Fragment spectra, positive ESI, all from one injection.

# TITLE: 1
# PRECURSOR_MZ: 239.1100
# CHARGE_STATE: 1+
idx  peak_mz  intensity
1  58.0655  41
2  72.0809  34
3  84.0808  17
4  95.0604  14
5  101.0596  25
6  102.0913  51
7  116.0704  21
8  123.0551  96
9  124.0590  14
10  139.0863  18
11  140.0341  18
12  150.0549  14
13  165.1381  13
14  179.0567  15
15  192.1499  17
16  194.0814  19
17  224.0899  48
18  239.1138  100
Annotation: By mass alone: 165.1381 C10H17N2+, 139.0863 C7H11N2O+, 116.0704 C5H10NO2+, 102.0913 C5H12NO+, 101.0596 C5H9O2+, 95.0604 C5H7N2+, 84.0808 C5H10N+, 72.0809 C4H10N+, 58.0655 C3H8N+. Commonly read as 84.0808 (lysine or pipecolate immonium), though other structures fit. No formula scored well. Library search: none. Observed at 0.4 min.

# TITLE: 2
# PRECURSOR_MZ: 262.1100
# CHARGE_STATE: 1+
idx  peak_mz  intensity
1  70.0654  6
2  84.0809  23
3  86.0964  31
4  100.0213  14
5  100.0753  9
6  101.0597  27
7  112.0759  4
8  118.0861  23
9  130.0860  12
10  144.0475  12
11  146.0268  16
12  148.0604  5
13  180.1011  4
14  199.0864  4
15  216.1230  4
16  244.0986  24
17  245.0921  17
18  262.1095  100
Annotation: Mass differences fit H2O to 244.0986. By mass alone: 148.0604 C5H10NO4+, 130.0860 C6H12NO2+, 118.0861 C5H12NO2+, 112.0759 C6H10NO+, 101.0597 C5H9O2+, 100.0753 C5H10NO+, 86.0964 C5H12N+, 84.0809 C5H10N+, 70.0654 C4H8N+. Commonly read as 86.0964 (leucine or isoleucine immonium), 84.0809 (lysine or pipecolate immonium), 70.0654 (proline immonium), though other structures fit. No formula scored well. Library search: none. Observed at 0.4 min.

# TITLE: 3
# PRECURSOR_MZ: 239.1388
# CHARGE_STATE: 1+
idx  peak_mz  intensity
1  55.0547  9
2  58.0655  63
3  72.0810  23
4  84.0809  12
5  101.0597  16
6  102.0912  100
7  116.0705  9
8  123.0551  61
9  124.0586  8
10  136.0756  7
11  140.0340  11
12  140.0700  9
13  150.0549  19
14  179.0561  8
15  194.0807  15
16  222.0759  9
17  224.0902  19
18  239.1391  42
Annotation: C12H19N2O3+; most likely C12H18N2O3 as [M+H]+. No structure assigned. Observed at 0.4 min.
Annotated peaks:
55.0547 C4H7+
58.0655 C3H8N+
72.0810 C4H10N+
84.0809 C5H10N+
101.0597 C5H9O2+
102.0912 C5H12NO+
116.0705 C5H10NO2+
123.0551 C6H7N2O+
136.0756 C8H10NO+
140.0340 C6H6NO3+
140.0700 C7H10NO2+
150.0549 C8H8NO2+
194.0807 C10H12NO3+
239.1391 precursor

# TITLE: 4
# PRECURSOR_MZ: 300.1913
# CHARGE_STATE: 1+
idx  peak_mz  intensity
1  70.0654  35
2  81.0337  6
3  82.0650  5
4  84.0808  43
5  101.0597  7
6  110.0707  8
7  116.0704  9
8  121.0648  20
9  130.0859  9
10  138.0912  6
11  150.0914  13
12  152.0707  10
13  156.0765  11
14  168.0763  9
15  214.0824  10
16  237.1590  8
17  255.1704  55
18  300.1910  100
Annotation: Tentative composition C14H26N3O4+. This scan alone may not settle the call. Observed at 0.4 min.
Annotated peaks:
70.0654 C4H8N+
81.0337 C5H5O+
82.0650 C5H8N+
84.0808 C5H10N+
101.0597 C5H9O2+
110.0707 C5H8N3+
116.0704 C5H10NO2+
121.0648 C8H9O+
130.0859 C6H12NO2+
138.0912 C8H12NO+
150.0914 C9H12NO+
152.0707 C8H10NO2+
156.0765 C6H10N3O2+
168.0763 C7H10N3O2+
214.0824 C8H12N3O4+
237.1590 C13H21N2O2+
255.1704 C13H23N2O3+
300.1910 precursor

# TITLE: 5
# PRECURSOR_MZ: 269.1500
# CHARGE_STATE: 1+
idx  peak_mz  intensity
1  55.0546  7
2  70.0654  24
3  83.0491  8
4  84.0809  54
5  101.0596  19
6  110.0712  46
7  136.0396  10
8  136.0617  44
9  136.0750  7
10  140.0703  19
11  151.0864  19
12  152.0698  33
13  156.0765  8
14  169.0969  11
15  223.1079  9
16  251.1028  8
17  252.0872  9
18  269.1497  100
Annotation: Mass differences fit C2H6O to 223.1079. By mass alone: 169.0969 C8H13N2O2+, 151.0864 C8H11N2O+, 140.0703 C7H10NO2+, 136.0617 C5H6N5+, 110.0712 C5H8N3+, 101.0596 C5H9O2+, 84.0809 C5H10N+, 83.0491 C5H7O+, 70.0654 C4H8N+, 55.0546 C4H7+. Commonly read as 136.0617 (protonated adenine), 110.0712 (histidine immonium), 84.0809 (lysine or pipecolate immonium), though other structures fit. No formula scored well. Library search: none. Observed at 0.4 min.

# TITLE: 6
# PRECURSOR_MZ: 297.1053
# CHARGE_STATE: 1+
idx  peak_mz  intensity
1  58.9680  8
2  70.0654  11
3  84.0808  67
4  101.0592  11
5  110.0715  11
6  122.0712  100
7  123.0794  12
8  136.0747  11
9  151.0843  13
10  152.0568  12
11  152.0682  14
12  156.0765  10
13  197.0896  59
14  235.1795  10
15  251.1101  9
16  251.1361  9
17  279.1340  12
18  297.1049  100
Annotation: Ion formula C11H18N2NaO6+; adduct and structure open. This ion alone may not settle the call. Observed at 0.4 min.
Annotated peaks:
70.0654 C4H8N+
84.0808 C5H10N+
101.0592 C5H9O2+
123.0794 C8H11O+
136.0747 C8H10NO+
151.0843 C6H12N2NaO+
152.0682 C6H11NNaO2+
197.0896 C7H14N2NaO3+
297.1049 precursor

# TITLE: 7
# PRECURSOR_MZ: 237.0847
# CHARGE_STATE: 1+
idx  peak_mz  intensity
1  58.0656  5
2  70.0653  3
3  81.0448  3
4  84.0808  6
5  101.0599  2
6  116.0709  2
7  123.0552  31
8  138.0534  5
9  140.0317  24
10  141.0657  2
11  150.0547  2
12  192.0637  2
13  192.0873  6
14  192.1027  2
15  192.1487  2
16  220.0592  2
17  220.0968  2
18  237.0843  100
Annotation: Tentative composition C9H14N2NaO4+. Observed at 0.4 min.
Annotated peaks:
58.0656 C3H8N+
70.0653 C4H8N+
81.0448 C4H5N2+
84.0808 C5H10N+
101.0599 C5H9O2+
116.0709 C5H10NO2+
123.0552 C6H7N2O+
138.0534 C5H9NNaO2+
140.0317 C4H7NNaO3+
141.0657 C6H9N2O2+
150.0547 C8H8NO2+
192.0637 C8H11NNaO3+
237.0843 precursor

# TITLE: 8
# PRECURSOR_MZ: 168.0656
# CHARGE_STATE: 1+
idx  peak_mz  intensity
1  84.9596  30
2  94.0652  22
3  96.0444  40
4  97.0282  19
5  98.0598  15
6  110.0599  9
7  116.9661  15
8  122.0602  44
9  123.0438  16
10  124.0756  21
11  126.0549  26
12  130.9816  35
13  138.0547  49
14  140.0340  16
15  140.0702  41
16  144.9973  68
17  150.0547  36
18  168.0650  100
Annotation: Ion formula C8H10NO3+; adduct and structure open. Observed at 0.4 min.
Annotated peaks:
94.0652 C6H8N+
96.0444 C5H6NO+
97.0282 C5H5O2+
98.0598 C5H8NO+
110.0599 C6H8NO+
122.0602 C7H8NO+
123.0438 C7H7O2+
124.0756 C7H10NO+
126.0549 C6H8NO2+
138.0547 C7H8NO2+
140.0340 C6H6NO3+
140.0702 C7H10NO2+
150.0547 C8H8NO2+
168.0650 precursor

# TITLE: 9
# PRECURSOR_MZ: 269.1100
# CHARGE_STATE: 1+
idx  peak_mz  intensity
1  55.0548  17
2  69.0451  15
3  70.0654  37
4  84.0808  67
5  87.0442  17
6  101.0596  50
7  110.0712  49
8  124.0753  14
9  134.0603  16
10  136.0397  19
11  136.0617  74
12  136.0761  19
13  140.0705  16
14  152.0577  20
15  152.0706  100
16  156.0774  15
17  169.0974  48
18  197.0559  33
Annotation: C10H18N2NaO5+; most likely C10H18N2O5 as [M+Na]+. No structure assigned. This ion alone may not settle the call. Observed at 0.5 min.
Annotated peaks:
55.0548 C4H7+
69.0451 C3H5N2+
70.0654 C4H8N+
84.0808 C5H10N+
87.0442 C4H7O2+
101.0596 C5H9O2+
124.0753 C7H10NO+
134.0603 C8H8NO+
136.0397 C7H6NO2+
136.0761 C8H10NO+
140.0705 C7H10NO2+
152.0577 C7H8N2O2+•
152.0706 C8H10NO2+
169.0974 C8H13N2O2+

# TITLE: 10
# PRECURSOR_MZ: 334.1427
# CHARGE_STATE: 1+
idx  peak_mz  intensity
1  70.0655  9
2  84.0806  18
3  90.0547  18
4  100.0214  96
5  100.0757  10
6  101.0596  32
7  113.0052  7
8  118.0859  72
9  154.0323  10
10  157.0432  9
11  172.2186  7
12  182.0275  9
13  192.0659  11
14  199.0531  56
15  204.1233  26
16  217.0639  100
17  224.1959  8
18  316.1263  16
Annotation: By mass alone: 118.0859 C5H12NO2+, 101.0596 C5H9O2+, 100.0757 C5H10NO+, 90.0547 C3H8NO2+, 84.0806 C5H10N+, 70.0655 C4H8N+. Commonly read as 84.0806 (lysine or pipecolate immonium), though other structures fit. Candidate ion formulas, none certain: C13H24N3O5S+ 0.35. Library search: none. Observed at 0.5 min.

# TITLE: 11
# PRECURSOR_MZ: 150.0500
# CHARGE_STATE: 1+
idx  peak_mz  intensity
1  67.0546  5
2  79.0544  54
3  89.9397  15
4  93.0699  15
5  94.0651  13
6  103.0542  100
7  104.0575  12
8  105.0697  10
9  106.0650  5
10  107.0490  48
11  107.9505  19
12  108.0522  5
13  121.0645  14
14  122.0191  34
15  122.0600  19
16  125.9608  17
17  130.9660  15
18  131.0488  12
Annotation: Mass differences fit C2H4 to 122.0191. By mass alone: 105.0697 C8H9+, 103.0542 C8H7+, 79.0544 C6H7+. No formula scored well. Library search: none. Observed at 0.5 min.

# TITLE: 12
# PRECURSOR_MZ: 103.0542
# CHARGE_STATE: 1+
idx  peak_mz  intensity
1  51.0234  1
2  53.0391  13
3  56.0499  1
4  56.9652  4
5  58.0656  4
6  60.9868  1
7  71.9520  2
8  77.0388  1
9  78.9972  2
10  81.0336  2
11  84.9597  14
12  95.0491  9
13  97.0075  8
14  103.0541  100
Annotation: Ion formula C8H7+; adduct and structure open. This ion alone may not settle the call. Observed at 0.5 min.

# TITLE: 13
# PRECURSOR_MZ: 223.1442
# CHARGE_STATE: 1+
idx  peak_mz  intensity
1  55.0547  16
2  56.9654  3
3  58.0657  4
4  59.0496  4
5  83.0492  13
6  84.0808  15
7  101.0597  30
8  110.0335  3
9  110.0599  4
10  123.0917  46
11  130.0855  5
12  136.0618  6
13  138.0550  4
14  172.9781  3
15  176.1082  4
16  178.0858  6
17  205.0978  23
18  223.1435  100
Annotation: Tentative composition C12H19N2O2+. Observed at 0.5 min.
Annotated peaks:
55.0547 C4H7+
58.0657 C3H8N+
59.0496 C3H7O+
83.0492 C5H7O+
84.0808 C5H10N+
101.0597 C5H9O2+
110.0599 C6H8NO+
123.0917 C7H11N2+
130.0855 C6H12NO2+
138.0550 C7H8NO2+
178.0858 C10H12NO2+
223.1435 precursor

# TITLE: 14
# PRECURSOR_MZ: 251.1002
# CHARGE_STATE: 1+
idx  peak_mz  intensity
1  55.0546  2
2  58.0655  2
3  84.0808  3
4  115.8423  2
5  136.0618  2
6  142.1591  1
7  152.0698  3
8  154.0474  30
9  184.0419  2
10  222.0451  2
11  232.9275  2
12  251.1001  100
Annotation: C10H16N2NaO4+; most likely C10H16N2O4 as [M+Na]+. No structure assigned. Observed at 0.5 min.
Annotated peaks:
55.0546 C4H7+
58.0655 C3H8N+
84.0808 C5H10N+
152.0698 C8H10NO2+
154.0474 C5H9NNaO3+
251.1001 precursor

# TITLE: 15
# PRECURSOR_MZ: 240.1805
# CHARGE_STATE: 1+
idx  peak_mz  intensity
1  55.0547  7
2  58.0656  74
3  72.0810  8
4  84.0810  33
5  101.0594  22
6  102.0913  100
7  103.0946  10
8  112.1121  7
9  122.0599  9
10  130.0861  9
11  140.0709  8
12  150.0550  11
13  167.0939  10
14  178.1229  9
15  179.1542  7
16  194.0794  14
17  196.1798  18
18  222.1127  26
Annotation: By mass alone: 58.0656 C3H8N+, 55.0547 C4H7+. No formula scored well. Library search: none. Observed at 0.5 min.

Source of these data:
Source: Mus musculus
Acquired on: Q Exactive
Study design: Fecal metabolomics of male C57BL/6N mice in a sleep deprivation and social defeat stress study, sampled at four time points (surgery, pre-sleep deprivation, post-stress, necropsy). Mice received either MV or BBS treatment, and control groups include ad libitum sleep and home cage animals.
Extract: methanol-water (1:1)
Sleep: ad libitum
Time: post stress
Method: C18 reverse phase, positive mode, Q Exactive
Treatment: BBS (control)
Latitude and longitude as deposited: 42.06 N, 87.67 W
Material: stool
Strain: C57BL/6N
Project: ONR Primary - Stool
MassIVE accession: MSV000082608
